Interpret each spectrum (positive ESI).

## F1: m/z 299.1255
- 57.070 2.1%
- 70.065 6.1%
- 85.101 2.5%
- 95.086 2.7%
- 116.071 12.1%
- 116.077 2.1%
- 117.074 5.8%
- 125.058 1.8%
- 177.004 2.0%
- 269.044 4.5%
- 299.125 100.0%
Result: By mass alone: 116.071 C5H10NO2+, 95.086 C7H11+, 85.101 C6H13+, 70.065 C4H8N+, 57.070 C4H9+. Possible markers: 70.065 (proline immonium). Retention 306 s.

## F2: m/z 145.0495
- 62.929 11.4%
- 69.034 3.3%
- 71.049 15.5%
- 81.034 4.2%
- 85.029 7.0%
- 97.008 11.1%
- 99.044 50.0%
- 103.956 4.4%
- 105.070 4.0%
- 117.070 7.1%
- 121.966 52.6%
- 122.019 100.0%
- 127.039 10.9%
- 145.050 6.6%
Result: Ion formula C6H9O4+; adduct and structure open. Some main peaks are unassigned, so the spectrum may be mixed. Retention 297 s.

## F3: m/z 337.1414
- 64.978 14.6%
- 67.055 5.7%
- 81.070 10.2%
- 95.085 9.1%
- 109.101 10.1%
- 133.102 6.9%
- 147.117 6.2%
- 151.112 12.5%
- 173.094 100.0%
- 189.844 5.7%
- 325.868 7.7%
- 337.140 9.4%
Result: Ion formula probably C19H22NaO4+. Retention 326 s.
Peak assignments: m/z 337.140 C19H22NaO4+ precursor | m/z 173.094 C10H14NaO+ | m/z 151.112 C10H15O+ | m/z 147.117 C11H15+ | m/z 133.102 C10H13+ | m/z 109.101 C8H13+ | m/z 95.085 C7H11+ | m/z 81.070 C6H9+ | m/z 67.055 C5H7+

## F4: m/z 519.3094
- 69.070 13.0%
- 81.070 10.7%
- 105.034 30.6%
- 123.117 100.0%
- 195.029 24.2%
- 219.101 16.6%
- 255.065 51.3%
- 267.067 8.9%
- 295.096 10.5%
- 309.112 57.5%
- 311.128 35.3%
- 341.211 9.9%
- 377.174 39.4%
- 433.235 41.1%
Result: C33H43O5+; most likely C33H42O5 as [M+H]+. No structure assigned. Retention 403 s.
Peak assignments: m/z 377.174 C24H25O4+ | m/z 341.211 C22H29O3+ | m/z 311.128 C19H19O4+ | m/z 309.112 C19H17O4+ | m/z 295.096 C18H15O4+ | m/z 255.065 C15H11O4+ | m/z 219.101 C13H15O3+ | m/z 195.029 C9H7O5+ | m/z 123.117 C9H15+ | m/z 105.034 C7H5O+ | m/z 81.070 C6H9+ | m/z 69.070 C5H9+

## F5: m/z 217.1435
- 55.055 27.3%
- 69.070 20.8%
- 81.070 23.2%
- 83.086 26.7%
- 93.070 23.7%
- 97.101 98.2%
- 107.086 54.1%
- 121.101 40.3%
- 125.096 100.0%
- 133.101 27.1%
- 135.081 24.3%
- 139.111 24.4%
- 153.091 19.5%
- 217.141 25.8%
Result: A weak lead: MG 8:0;O, C11H22O5, [M+H-H2O]+. Retention 338 s.
Peak assignments: m/z 217.141 C11H21O4+ precursor | m/z 153.091 C9H13O2+ | m/z 139.111 C9H15O+ | m/z 135.081 C9H11O+ | m/z 133.101 C10H13+ | m/z 125.096 C8H13O+ | m/z 121.101 C9H13+ | m/z 107.086 C8H11+ | m/z 97.101 C7H13+ | m/z 93.070 C7H9+ | m/z 83.086 C6H11+ | m/z 81.070 C6H9+ | m/z 69.070 C5H9+ | m/z 55.055 C4H7+

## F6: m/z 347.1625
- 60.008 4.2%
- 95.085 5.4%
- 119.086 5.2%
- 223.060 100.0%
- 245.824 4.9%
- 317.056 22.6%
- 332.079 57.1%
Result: By mass alone: 119.086 C9H11+, 95.085 C7H11+. Retention 323 s.

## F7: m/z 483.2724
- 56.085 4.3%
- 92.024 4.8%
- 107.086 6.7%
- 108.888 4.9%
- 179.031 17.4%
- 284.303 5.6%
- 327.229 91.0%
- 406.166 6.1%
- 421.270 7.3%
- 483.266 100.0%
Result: By mass alone: 107.086 C8H11+. Ranked ion formulas (unconfirmed): C27H40NaO6+ 0.10. Retention 375 s.

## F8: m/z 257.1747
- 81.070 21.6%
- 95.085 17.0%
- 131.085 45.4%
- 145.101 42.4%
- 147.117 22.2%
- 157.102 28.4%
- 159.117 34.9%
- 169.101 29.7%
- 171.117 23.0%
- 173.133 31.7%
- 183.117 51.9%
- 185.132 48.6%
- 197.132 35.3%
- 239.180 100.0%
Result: Ion formula probably C14H25O4+. Retention 372 s.
Peak assignments: m/z 185.132 C14H17+ | m/z 173.133 C13H17+ | m/z 171.117 C13H15+ | m/z 169.101 C13H13+ | m/z 159.117 C12H15+ | m/z 157.102 C12H13+ | m/z 147.117 C11H15+ | m/z 145.101 C11H13+ | m/z 131.085 C10H11+ | m/z 95.085 C7H11+ | m/z 81.070 C6H9+

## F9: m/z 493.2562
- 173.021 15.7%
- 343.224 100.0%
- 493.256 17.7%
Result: Ion formula probably C28H38NaO6+. Retention 404 s.
Peak assignments: m/z 493.256 C28H38NaO6+ precursor | m/z 343.224 C20H32NaO3+ | m/z 173.021 C8H6NaO3+

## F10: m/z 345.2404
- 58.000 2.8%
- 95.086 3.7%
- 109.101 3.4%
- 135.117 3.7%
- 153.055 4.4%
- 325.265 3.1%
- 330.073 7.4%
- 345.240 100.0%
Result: Ion formula probably C20H34NaO3+. This scan alone may not settle the call. Retention 355 s.
Peak assignments: m/z 345.240 C20H34NaO3+ precursor | m/z 153.055 C8H9O3+ | m/z 135.117 C10H15+ | m/z 109.101 C8H13+ | m/z 95.086 C7H11+

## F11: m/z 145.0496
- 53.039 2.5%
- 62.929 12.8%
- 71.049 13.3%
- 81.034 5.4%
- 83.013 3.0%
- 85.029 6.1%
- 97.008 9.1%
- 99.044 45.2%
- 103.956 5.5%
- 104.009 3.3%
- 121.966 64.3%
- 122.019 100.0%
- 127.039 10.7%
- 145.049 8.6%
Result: Ion formula C6H9O4+; adduct and structure open. Some main peaks are unassigned, so the spectrum may be mixed. Retention 327 s.

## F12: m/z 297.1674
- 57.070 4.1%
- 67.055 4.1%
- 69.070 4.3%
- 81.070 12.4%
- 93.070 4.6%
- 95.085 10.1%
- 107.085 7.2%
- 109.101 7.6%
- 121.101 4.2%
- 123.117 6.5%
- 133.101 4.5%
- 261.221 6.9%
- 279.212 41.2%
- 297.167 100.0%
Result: By mass alone: 133.101 C10H13+, 123.117 C9H15+, 121.101 C9H13+, 109.101 C8H13+, 107.085 C8H11+, 95.085 C7H11+, 93.070 C7H9+, 81.070 C6H9+, 69.070 C5H9+, 67.055 C5H7+, 57.070 C4H9+. Retention 303 s.

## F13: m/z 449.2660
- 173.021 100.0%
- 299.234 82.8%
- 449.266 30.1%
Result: Ion formula probably C27H38NaO4+. Retention 426 s.
Peak assignments: m/z 449.266 C27H38NaO4+ precursor | m/z 299.234 C19H32NaO+ | m/z 173.021 C8H6NaO3+

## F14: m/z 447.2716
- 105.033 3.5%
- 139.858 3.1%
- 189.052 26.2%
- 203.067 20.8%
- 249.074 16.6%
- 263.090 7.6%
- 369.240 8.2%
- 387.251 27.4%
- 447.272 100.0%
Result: C24H40NaO6+; most likely C24H40O6 as [M+Na]+. No structure assigned. Retention 423 s.
Ranked candidates for C24H40O6 [M+Na]+: CCCCCCCCCCCC(CC1=CC(O)C=C(OC)C1OC(C)=O)OC(C)=O 0.06 | 4,5-di-O-acetyl hygrophorone A14, CCCCCCCCCCCCCCC(OC(C)=O)C1(O)C(=O)C=CC1OC(C)=O 0.06 | 1,4-di-O-acetyl hygrophorone E14, CCCCCCCCCCCCCCC(=O)C1(O)C(OC(C)=O)C=CC1OC(C)=O 0.05 | CCCCCCCCCCCC1CC(OC(C)=O)CC2(CC3OC(=O)CCC3O2)O1 (in silico) 0.03 | CCCCCCCCCCCC(O)CC1CC(O)CC2(CC3OC(=O)C=CC3O2)O1 (in silico) 0.03 | something else 0.77
Peak assignments: m/z 447.272 C24H40NaO6+ precursor | m/z 387.251 C22H36NaO4+ | m/z 369.240 C22H34NaO3+ | m/z 263.090 C12H16NaO5+ | m/z 249.074 C11H14NaO5+ | m/z 203.067 C10H12NaO3+ | m/z 189.052 C9H10NaO3+ | m/z 105.033 C7H5O+

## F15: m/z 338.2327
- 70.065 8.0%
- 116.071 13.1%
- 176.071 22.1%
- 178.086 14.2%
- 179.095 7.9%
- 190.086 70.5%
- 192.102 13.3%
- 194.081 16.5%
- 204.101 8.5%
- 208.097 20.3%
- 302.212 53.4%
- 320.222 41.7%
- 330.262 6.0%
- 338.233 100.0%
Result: Ion formula C19H32NO4+; adduct and structure open. Retention 296 s.
Peak assignments: m/z 338.233 C19H32NO4+ precursor | m/z 320.222 C19H30NO3+ | m/z 302.212 C19H28NO2+ | m/z 208.097 C11H14NO3+ | m/z 194.081 C10H12NO3+ | m/z 192.102 C11H14NO2+ | m/z 179.095 C10H13NO2+• | m/z 178.086 C10H12NO2+ | m/z 176.071 C10H10NO2+ | m/z 116.071 C5H10NO2+ | m/z 70.065 C4H8N+

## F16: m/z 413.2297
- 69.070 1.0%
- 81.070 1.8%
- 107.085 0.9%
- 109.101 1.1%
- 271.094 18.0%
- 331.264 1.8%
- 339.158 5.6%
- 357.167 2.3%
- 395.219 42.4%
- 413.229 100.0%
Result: C23H34NaO5+; most likely C23H34O5 as [M+Na]+. No structure assigned. Retention 427 s.
Peak assignments: m/z 413.229 C23H34NaO5+ precursor | m/z 395.219 C23H32NaO4+ | m/z 357.167 C19H26NaO5+ | m/z 339.158 C19H24NaO4+ | m/z 271.094 C14H16NaO4+ | m/z 81.070 C6H9+

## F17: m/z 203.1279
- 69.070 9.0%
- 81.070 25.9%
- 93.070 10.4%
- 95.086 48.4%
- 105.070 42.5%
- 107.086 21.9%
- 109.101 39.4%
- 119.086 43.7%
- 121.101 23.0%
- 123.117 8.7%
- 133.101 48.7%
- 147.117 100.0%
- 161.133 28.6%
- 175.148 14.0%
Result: C10H19O4+; most likely C10H18O4 as [M+H]+. No structure assigned. Retention 281 s.
Peak assignments: m/z 123.117 C9H15+ | m/z 121.101 C9H13+ | m/z 119.086 C9H11+ | m/z 109.101 C8H13+ | m/z 107.086 C8H11+ | m/z 105.070 C8H9+ | m/z 95.086 C7H11+ | m/z 93.070 C7H9+ | m/z 81.070 C6H9+ | m/z 69.070 C5H9+

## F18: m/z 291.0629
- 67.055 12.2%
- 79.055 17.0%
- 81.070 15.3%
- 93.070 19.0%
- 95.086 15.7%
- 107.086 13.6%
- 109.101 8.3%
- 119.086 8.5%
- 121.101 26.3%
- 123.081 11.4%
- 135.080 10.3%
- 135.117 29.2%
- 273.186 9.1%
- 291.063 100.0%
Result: Ion formula C16H12NaO4+; adduct and structure open. Another ion of the same compound would help confirm this. Retention 276 s.

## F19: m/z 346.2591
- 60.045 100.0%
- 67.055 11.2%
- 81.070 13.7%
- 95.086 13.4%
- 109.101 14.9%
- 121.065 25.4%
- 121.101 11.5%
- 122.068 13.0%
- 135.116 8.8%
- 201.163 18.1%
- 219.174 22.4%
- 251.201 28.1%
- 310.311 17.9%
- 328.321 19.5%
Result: Ion formula probably C18H36NO5+. Retention 382 s.
Peak assignments: m/z 251.201 C16H27O2+ | m/z 219.174 C15H23O+ | m/z 201.163 C15H21+ | m/z 135.116 C10H15+ | m/z 121.101 C9H13+ | m/z 121.065 C8H9O+ | m/z 109.101 C8H13+ | m/z 95.086 C7H11+ | m/z 81.070 C6H9+ | m/z 67.055 C5H7+ | m/z 60.045 C2H6NO+

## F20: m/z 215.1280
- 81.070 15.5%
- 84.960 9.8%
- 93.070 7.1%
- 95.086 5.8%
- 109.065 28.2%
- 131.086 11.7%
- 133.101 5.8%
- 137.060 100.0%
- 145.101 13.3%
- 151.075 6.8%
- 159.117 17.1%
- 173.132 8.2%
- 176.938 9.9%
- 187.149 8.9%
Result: Ion formula probably C11H19O4+. Retention 291 s.
Ranked candidates for C11H18O4 [M+H]+: Communiol B, CCC(O)C1CC(CC=CC(=O)O)CO1 0.13 | 3-(2-oxopropyl)-5-(propoxymethyl)oxolan-2-one, CCCOCC1CC(CC(C)=O)C(=O)O1 0.04 | something else 0.83
Peak assignments: m/z 151.075 C9H11O2+ | m/z 137.060 C8H9O2+ | m/z 133.101 C10H13+ | m/z 131.086 C10H11+ | m/z 109.065 C7H9O+ | m/z 95.086 C7H11+ | m/z 93.070 C7H9+ | m/z 81.070 C6H9+

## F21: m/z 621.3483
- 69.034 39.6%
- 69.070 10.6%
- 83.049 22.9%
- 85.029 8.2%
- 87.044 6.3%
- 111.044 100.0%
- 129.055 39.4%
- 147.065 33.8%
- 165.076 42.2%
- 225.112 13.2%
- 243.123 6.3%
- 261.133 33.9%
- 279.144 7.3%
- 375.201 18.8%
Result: Ion formula probably C30H53O13+. Retention 306 s.
Ranked candidates for C30H54O14 [M+H-H2O]+: CCC(C)C(O)C(=O)OC(C(=O)OC(C(=O)OC(C(=O)OCC(O)C(O)C(O)C(O)CO)C(C)CC)C(C)CC)C(C)CC 0.30 | something else 0.70
Peak assignments: m/z 375.201 C18H31O8+ | m/z 279.144 C12H23O7+ | m/z 261.133 C12H21O6+ | m/z 243.123 C12H19O5+ | m/z 225.112 C12H17O4+ | m/z 165.076 C6H13O5+ | m/z 147.065 C6H11O4+ | m/z 129.055 C6H9O3+ | m/z 111.044 C6H7O2+ | m/z 87.044 C4H7O2+ | m/z 85.029 C4H5O2+ | m/z 83.049 C5H7O+ | m/z 69.070 C5H9+ | m/z 69.034 C4H5O+

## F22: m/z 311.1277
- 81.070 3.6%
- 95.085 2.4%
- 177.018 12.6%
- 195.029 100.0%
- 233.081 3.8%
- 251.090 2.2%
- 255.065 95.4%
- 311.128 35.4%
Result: Ion formula C19H19O4+; adduct and structure open. May be an in-source fragment. Retention 421 s.
Peak assignments: m/z 311.128 C19H19O4+ precursor | m/z 255.065 C15H11O4+ | m/z 177.018 C9H5O4+

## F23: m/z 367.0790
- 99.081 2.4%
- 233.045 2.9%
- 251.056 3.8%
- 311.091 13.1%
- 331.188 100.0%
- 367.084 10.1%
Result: Ion formula C18H16NaO7+; adduct and structure open. This scan alone may not settle the call. Retention 324 s.

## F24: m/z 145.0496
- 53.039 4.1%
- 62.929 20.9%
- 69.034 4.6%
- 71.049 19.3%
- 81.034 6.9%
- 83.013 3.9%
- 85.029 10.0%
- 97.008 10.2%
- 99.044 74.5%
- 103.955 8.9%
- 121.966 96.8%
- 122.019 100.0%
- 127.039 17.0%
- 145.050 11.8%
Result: Ion formula C6H9O4+; adduct and structure open. Some main peaks are unassigned, so the spectrum may be mixed. Retention 376 s.

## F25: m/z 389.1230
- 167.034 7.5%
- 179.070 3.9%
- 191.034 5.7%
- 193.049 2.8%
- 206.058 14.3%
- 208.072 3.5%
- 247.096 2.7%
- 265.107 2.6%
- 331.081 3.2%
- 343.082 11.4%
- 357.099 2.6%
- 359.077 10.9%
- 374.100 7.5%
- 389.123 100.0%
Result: Ion formula probably C20H21O8+. Retention 342 s.
Peak assignments: m/z 389.123 C20H21O8+ precursor | m/z 374.100 C19H18O8+• | m/z 359.077 C18H15O8+ | m/z 343.082 C18H15O7+ | m/z 331.081 C17H15O7+ | m/z 265.107 C14H17O5+ | m/z 247.096 C14H15O4+ | m/z 206.058 C11H10O4+• | m/z 193.049 C10H9O4+ | m/z 191.034 C10H7O4+ | m/z 179.070 C10H11O3+ | m/z 167.034 C8H7O4+

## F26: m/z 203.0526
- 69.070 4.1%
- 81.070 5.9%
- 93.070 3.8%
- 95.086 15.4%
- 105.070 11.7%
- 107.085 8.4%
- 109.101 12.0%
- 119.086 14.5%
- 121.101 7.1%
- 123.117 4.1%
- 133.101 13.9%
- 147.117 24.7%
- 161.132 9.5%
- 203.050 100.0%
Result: By mass alone: 105.070 C8H9+. Retention 410 s.

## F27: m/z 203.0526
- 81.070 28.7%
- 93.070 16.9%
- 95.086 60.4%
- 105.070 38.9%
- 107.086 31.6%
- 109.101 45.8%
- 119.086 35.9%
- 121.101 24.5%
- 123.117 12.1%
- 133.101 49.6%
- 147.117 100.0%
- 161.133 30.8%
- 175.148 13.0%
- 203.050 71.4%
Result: Ion formula probably C6H12NaO6+. This spectrum alone may not be enough to confirm it. Some main peaks are unassigned, so the spectrum may be mixed. Retention 360 s.

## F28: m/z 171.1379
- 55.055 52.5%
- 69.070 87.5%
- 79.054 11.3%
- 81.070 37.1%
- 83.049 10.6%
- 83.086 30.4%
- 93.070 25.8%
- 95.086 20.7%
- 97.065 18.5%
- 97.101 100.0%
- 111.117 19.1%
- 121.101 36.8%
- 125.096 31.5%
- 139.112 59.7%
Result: A weak lead: FA 9:1 methyl ester, C10H18O2, [M+H]+. Retention 340 s.
Peak assignments: m/z 139.112 C9H15O+ | m/z 125.096 C8H13O+ | m/z 121.101 C9H13+ | m/z 111.117 C8H15+ | m/z 97.101 C7H13+ | m/z 97.065 C6H9O+ | m/z 95.086 C7H11+ | m/z 93.070 C7H9+ | m/z 83.086 C6H11+ | m/z 83.049 C5H7O+ | m/z 81.070 C6H9+ | m/z 79.054 C6H7+ | m/z 69.070 C5H9+ | m/z 55.055 C4H7+

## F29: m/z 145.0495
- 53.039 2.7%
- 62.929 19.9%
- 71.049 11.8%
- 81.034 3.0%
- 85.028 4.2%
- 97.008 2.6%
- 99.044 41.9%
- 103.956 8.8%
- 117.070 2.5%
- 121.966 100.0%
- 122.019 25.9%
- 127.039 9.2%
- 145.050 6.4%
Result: Ion formula C6H9O4+; adduct and structure open. Some main peaks are unassigned, so the spectrum may be mixed. Retention 425 s.

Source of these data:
Source given for the study: environmental samples
MS platform: Q Exactive
Method: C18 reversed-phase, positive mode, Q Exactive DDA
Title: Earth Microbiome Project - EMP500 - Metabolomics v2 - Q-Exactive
